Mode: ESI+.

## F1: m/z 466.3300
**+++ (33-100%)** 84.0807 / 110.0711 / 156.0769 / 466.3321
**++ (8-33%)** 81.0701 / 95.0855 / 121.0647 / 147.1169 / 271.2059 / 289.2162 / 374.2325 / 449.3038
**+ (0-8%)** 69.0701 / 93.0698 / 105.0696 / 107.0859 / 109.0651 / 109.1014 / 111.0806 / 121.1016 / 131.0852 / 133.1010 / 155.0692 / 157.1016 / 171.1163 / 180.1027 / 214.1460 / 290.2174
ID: Small ions: 171.1163 C13H15+, 157.1016 C12H13+, 156.0769 C6H10N3O2+, 147.1169 C11H15+, 133.1010 C10H13+, 121.0647 C8H9O+, 111.0806 C7H11O+, 110.0711 C5H8N3+, 109.1014 C8H13+, 107.0859 C8H11+, 95.0855 C7H11+, 84.0807 C5H10N+, 81.0701 C6H9+, 69.0701 C5H9+. Possible markers: 110.0711 (histidine immonium), 84.0807 (lysine or pipecolate immonium). Retention 4.3 min.

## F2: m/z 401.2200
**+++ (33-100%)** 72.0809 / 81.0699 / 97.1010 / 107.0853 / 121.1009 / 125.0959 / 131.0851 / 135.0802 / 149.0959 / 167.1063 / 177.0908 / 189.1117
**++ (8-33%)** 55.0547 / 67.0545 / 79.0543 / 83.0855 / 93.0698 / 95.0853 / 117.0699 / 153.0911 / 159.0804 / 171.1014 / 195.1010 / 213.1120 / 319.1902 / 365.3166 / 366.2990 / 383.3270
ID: Small ions: 171.1014 C9H15O3+, 153.0911 C9H13O2+, 149.0959 C10H13O+, 135.0802 C9H11O+, 131.0851 C10H11+, 125.0959 C8H13O+, 121.1009 C9H13+, 117.0699 C9H9+, 107.0853 C8H11+, 97.1010 C7H13+, 95.0853 C7H11+, 93.0698 C7H9+, 83.0855 C6H11+, 81.0699 C6H9+, 79.0543 C6H7+, 72.0809 C4H10N+, 67.0545 C5H7+, 55.0547 C4H7+. Retention 4.2 min.

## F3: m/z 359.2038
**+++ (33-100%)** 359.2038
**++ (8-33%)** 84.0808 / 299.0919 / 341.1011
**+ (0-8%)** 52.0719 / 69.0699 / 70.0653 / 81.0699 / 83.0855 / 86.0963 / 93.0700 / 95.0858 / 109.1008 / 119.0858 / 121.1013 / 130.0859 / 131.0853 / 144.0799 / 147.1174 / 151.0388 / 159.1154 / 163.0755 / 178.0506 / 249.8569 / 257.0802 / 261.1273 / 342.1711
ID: Small ions: 131.0853 C10H11+, 130.0859 C6H12NO2+, 121.1013 C9H13+, 119.0858 C9H11+, 109.1008 C8H13+, 95.0858 C7H11+, 93.0700 C7H9+, 86.0963 C5H12N+, 84.0808 C5H10N+, 83.0855 C6H11+, 81.0699 C6H9+, 70.0653 C4H8N+, 69.0699 C5H9+. Possible markers: 86.0963 (leucine or isoleucine immonium), 84.0808 (lysine or pipecolate immonium). Retention 3.5 min.

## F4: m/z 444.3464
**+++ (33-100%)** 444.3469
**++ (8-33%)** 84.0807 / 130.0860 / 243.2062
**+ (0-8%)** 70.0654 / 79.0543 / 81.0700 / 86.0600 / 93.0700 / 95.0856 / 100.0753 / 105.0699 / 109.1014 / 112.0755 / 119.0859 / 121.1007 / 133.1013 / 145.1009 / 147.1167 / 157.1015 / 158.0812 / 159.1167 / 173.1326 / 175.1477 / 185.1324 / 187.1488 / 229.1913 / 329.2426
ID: Small ions: 173.1326 C13H17+, 159.1167 C12H15+, 158.0812 C7H12NO3+, 157.1015 C12H13+, 147.1167 C11H15+, 145.1009 C11H13+, 133.1013 C10H13+, 130.0860 C6H12NO2+, 121.1007 C9H13+, 119.0859 C9H11+, 112.0755 C6H10NO+, 109.1014 C8H13+, 105.0699 C8H9+, 100.0753 C5H10NO+, 95.0856 C7H11+, 93.0700 C7H9+, 86.0600 C4H8NO+, 84.0807 C5H10N+, 81.0700 C6H9+, 79.0543 C6H7+, 70.0654 C4H8N+. Possible markers: 84.0807 (lysine or pipecolate immonium), 70.0654 (proline immonium). Retention 4.0 min.

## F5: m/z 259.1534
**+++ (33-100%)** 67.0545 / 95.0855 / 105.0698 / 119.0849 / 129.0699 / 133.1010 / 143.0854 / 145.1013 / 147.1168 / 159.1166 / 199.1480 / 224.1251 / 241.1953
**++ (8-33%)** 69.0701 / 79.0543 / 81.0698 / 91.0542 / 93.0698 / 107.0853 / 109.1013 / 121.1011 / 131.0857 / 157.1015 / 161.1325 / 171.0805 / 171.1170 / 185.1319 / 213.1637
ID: Best ion formula, uncertain: C13H23O5+. Retention 4.2 min.
Fragment ions: m/z 171.0805 C12H11O+ (loss of CH12O4) | m/z 161.1325 C12H17+ (loss of CH6O5) | m/z 159.1166 C12H15+ | m/z 157.1015 C12H13+ | m/z 147.1168 C11H15+ | m/z 145.1013 C11H13+ | m/z 143.0854 C11H11+ | m/z 133.1010 C10H13+ | m/z 131.0857 C10H11+ | m/z 129.0699 C10H9+ | m/z 121.1011 C9H13+ | m/z 119.0849 C9H11+ | m/z 109.1013 C8H13+ | m/z 107.0853 C8H11+ | m/z 105.0698 C8H9+ | m/z 95.0855 C7H11+ | m/z 93.0698 C7H9+ | m/z 91.0542 C7H7+ | m/z 81.0698 C6H9+ | m/z 79.0543 C6H7+ | m/z 69.0701 C5H9+ | m/z 67.0545 C5H7+

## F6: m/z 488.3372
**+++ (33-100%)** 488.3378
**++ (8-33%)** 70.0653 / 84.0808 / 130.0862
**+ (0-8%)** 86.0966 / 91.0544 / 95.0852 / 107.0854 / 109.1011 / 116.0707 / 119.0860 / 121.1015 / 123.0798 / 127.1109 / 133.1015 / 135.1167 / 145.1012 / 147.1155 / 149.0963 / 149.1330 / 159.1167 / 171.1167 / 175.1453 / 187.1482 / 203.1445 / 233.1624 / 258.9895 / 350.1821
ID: Best ion formula, uncertain: C29H46NO5+. Retention 3.8 min.
Fragment ions: m/z 488.3378 C29H46NO5+ (precursor) | m/z 187.1482 C14H19+ | m/z 171.1167 C13H15+ | m/z 159.1167 C12H15+ | m/z 149.1330 C11H17+ | m/z 149.0963 C10H13O+ | m/z 145.1012 C11H13+ | m/z 135.1167 C10H15+ | m/z 133.1015 C10H13+ | m/z 130.0862 C6H12NO2+ | m/z 127.1109 C8H15O+ | m/z 123.0798 C8H11O+ | m/z 121.1015 C9H13+ | m/z 119.0860 C9H11+ | m/z 116.0707 C5H10NO2+ | m/z 109.1011 C8H13+ | m/z 107.0854 C8H11+ | m/z 95.0852 C7H11+ | m/z 91.0544 C7H7+ | m/z 86.0966 C5H12N+ | m/z 84.0808 C5H10N+ | m/z 70.0653 C4H8N+

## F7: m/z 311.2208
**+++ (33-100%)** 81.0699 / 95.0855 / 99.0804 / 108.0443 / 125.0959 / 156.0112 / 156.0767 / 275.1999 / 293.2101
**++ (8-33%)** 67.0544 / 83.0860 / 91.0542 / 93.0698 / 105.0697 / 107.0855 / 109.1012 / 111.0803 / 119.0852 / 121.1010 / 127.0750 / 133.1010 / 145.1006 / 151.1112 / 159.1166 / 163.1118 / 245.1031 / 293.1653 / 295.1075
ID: Losses from the precursor: H2O to 293.2101, 2 H2O to 275.1999. Small ions: 163.1118 C11H15O+, 156.0767 C6H10N3O2+, 133.1010 C10H13+, 127.0750 C7H11O2+, 125.0959 C8H13O+, 121.1010 C9H13+, 119.0852 C9H11+, 111.0803 C7H11O+, 109.1012 C8H13+, 108.0443 C6H6NO+, 107.0855 C8H11+, 105.0697 C8H9+, 99.0804 C6H11O+, 95.0855 C7H11+, 93.0698 C7H9+, 91.0542 C7H7+, 83.0860 C6H11+, 81.0699 C6H9+, 67.0544 C5H7+. Possible markers: 91.0542 (benzyl or tropylium). Retention 3.8 min.

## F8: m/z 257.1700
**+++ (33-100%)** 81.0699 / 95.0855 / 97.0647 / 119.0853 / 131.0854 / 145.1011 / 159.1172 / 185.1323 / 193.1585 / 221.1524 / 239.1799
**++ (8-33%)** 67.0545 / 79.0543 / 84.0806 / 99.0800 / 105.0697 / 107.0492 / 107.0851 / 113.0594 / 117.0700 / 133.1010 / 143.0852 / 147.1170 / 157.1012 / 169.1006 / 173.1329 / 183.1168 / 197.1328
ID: Small ions: 97.0647 C6H9O+, 95.0855 C7H11+, 81.0699 C6H9+, 79.0543 C6H7+, 67.0545 C5H7+. Retention 3.7 min.

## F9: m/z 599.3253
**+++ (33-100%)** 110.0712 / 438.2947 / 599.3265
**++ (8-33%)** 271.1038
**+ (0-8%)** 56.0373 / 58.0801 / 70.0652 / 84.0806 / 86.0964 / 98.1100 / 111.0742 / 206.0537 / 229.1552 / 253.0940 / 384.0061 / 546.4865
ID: Small ions: 110.0712 C5H8N3+, 86.0964 C5H12N+, 84.0806 C5H10N+, 70.0652 C4H8N+. Possible markers: 110.0712 (histidine immonium). Retention 3.6 min.

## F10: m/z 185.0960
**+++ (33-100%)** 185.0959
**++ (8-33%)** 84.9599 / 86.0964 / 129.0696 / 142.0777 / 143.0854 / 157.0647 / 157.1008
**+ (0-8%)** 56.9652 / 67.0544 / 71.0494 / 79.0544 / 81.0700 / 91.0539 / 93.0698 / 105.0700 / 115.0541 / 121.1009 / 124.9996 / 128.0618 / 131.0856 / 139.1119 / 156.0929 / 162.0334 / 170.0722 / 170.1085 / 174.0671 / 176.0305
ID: Losses from the precursor: CO to 157.1008, C2H4 to 157.0647, C2H2O to 143.0854. Small ions: 157.1008 C12H13+, 143.0854 C11H11+, 131.0856 C10H11+, 129.0696 C10H9+, 121.1009 C9H13+, 115.0541 C9H7+, 105.0700 C8H9+, 93.0698 C7H9+, 91.0539 C7H7+, 79.0544 C6H7+, 67.0544 C5H7+. Possible markers: 91.0539 (benzyl or tropylium). Retention 3.4 min.

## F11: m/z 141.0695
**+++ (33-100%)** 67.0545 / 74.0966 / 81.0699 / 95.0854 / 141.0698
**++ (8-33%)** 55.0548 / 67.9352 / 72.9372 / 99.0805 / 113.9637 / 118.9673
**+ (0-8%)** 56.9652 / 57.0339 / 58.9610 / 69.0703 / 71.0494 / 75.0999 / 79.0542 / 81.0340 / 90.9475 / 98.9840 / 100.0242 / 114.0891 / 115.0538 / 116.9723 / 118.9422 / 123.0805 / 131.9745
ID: Best ion formula, uncertain: C11H9+. Retention 4.1 min.

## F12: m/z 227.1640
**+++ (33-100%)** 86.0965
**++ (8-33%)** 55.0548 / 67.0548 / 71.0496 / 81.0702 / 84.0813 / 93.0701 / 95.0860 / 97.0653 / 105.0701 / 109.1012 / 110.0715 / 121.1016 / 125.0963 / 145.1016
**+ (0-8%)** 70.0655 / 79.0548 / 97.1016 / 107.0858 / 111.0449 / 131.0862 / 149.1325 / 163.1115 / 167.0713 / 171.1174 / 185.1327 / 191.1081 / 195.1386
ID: Small ions: 149.1325 C11H17+, 125.0963 C8H13O+, 121.1016 C9H13+, 109.1012 C8H13+, 107.0858 C8H11+, 97.1016 C7H13+, 97.0653 C6H9O+, 95.0860 C7H11+, 93.0701 C7H9+, 81.0702 C6H9+, 71.0496 C4H7O+, 67.0548 C5H7+, 55.0548 C4H7+. Retention 3.5 min.

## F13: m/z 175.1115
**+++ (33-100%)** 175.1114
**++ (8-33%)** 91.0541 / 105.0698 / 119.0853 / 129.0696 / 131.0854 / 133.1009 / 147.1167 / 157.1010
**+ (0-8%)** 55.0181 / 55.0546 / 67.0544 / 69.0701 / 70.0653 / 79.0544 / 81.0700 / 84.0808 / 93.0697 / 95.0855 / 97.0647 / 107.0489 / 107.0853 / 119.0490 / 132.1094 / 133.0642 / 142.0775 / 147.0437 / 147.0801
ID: Losses from the precursor: H2O to 157.1010, CO to 147.1167, C2H2O to 133.1009, C2H6O to 129.0696. Small ions: 157.1010 C12H13+, 147.1167 C11H15+, 133.1009 C10H13+, 131.0854 C10H11+, 129.0696 C10H9+, 119.0853 C9H11+, 107.0853 C8H11+, 107.0489 C7H7O+, 105.0698 C8H9+, 97.0647 C6H9O+, 95.0855 C7H11+, 93.0697 C7H9+, 91.0541 C7H7+, 81.0700 C6H9+, 79.0544 C6H7+, 69.0701 C5H9+, 67.0544 C5H7+, 55.0546 C4H7+, 55.0181 C3H3O+. Possible markers: 91.0541 (benzyl or tropylium). Retention 4.0 min.

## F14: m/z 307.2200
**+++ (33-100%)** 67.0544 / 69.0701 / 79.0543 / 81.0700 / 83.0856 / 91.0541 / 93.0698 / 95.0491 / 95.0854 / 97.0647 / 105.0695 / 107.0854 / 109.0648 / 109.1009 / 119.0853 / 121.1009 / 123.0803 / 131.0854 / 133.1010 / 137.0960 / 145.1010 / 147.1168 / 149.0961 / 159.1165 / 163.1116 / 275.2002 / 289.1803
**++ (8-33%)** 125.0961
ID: Small ions: 159.1165 C12H15+, 147.1168 C11H15+, 145.1010 C11H13+, 133.1010 C10H13+, 131.0854 C10H11+, 121.1009 C9H13+, 119.0853 C9H11+, 109.1009 C8H13+, 107.0854 C8H11+, 105.0695 C8H9+, 97.0647 C6H9O+, 95.0854 C7H11+, 95.0491 C6H7O+, 93.0698 C7H9+, 91.0541 C7H7+, 83.0856 C6H11+, 81.0700 C6H9+, 79.0543 C6H7+, 69.0701 C5H9+, 67.0544 C5H7+. Possible markers: 91.0541 (benzyl or tropylium). Retention 4.0 min.

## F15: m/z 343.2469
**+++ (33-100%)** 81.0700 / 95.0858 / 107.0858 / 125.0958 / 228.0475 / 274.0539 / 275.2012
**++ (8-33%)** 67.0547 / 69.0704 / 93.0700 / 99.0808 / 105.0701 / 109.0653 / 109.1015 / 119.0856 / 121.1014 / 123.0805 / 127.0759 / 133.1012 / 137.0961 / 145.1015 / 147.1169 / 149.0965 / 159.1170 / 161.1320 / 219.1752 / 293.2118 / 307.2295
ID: Likely formula C19H34O5 ([M+H]+, ion C19H35O5+). Retention 4.2 min.
Fragment ions: m/z 293.2118 C18H29O3+ (loss of CH6O2) | m/z 275.2012 C18H27O2+ (loss of CH8O3) | m/z 161.1320 C12H17+ | m/z 159.1170 C12H15+ | m/z 149.0965 C10H13O+ | m/z 147.1169 C11H15+ | m/z 145.1015 C11H13+ | m/z 137.0961 C9H13O+ | m/z 133.1012 C10H13+ | m/z 127.0759 C7H11O2+ | m/z 125.0958 C8H13O+ | m/z 123.0805 C8H11O+ | m/z 121.1014 C9H13+ | m/z 119.0856 C9H11+ | m/z 109.1015 C8H13+ | m/z 109.0653 C7H9O+ | m/z 107.0858 C8H11+ | m/z 105.0701 C8H9+ | m/z 99.0808 C6H11O+ | m/z 95.0858 C7H11+ | m/z 93.0700 C7H9+ | m/z 81.0700 C6H9+ | m/z 69.0704 C5H9+ | m/z 67.0547 C5H7+

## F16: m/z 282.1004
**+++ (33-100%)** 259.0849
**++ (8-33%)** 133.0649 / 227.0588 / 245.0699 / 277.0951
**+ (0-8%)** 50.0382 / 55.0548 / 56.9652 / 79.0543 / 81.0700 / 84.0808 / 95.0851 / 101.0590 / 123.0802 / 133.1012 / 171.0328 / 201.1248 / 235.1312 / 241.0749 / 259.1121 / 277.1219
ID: Reads as metal adduct ion. Retention 4.1 min.

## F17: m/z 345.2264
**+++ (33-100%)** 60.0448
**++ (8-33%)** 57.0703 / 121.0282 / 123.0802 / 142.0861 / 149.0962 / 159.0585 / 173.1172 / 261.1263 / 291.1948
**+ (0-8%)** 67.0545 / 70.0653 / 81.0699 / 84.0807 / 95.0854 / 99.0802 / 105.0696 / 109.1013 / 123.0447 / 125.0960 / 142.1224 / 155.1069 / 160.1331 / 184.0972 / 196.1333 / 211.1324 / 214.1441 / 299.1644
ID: Best ion formula, uncertain: C18H33O6+. A better scan would help confirm this. Much of the strong signal is not assigned to this ion. Retention 3.8 min.

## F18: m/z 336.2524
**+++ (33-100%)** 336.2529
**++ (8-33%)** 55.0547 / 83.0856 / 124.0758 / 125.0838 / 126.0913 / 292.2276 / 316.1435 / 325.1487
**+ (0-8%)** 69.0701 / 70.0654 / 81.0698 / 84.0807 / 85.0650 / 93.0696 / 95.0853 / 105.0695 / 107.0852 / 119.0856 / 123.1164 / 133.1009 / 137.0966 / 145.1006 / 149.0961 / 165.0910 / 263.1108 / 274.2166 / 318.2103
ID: Likely formula C20H33NO3 ([M+H]+, ion C20H34NO3+). Retention 3.9 min.
Fragment ions: m/z 336.2529 C20H34NO3+ (precursor) | m/z 292.2276 C18H30NO2+ (loss of C2H4O) | m/z 274.2166 C18H28NO+ (loss of C2H6O2) | m/z 165.0910 C10H13O2+ | m/z 149.0961 C10H13O+ | m/z 145.1006 C11H13+ | m/z 137.0966 C9H13O+ | m/z 133.1009 C10H13+ | m/z 126.0913 C7H12NO+ | m/z 124.0758 C7H10NO+ | m/z 123.1164 C9H15+ | m/z 119.0856 C9H11+ | m/z 107.0852 C8H11+ | m/z 105.0695 C8H9+ | m/z 95.0853 C7H11+ | m/z 93.0696 C7H9+ | m/z 85.0650 C5H9O+ | m/z 84.0807 C5H10N+ | m/z 83.0856 C6H11+ | m/z 81.0698 C6H9+ | m/z 70.0654 C4H8N+ | m/z 69.0701 C5H9+ | m/z 55.0547 C4H7+

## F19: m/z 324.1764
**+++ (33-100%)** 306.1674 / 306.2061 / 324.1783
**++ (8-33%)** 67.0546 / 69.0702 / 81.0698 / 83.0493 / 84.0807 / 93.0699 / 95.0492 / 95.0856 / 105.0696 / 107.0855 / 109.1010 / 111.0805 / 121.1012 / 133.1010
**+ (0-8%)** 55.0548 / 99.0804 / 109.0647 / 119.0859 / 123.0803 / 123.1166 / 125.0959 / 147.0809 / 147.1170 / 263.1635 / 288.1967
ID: Small ions: 133.1010 C10H13+, 125.0959 C8H13O+, 123.1166 C9H15+, 121.1012 C9H13+, 111.0805 C7H11O+, 109.1010 C8H13+, 107.0855 C8H11+, 105.0696 C8H9+, 99.0804 C6H11O+, 95.0856 C7H11+, 95.0492 C6H7O+, 93.0699 C7H9+, 84.0807 C5H10N+, 83.0493 C5H7O+, 81.0698 C6H9+, 69.0702 C5H9+, 67.0546 C5H7+. Retention 3.8 min.

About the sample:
Organism or sample type: Mus musculus
Instrument: Q Exactive
Study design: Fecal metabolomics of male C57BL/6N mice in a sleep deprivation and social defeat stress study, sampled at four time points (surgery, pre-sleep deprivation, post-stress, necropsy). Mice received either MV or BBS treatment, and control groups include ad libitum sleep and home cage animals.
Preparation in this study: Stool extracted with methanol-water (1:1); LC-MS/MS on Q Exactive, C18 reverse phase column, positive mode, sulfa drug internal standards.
Sample: treatment: BBS (control); extract: methanol-water (1:1); latitude and longitude as deposited: 42.06 N, 87.67 W; time: post stress; strain: C57BL/6N; sleep: sleep deprivation; material: stool; method: C18 reverse phase, positive mode, Q Exactive
Title: ONR Primary - Stool
Keywords: sleep, GNPS, ONR, Stool, Metabolomics
MassIVE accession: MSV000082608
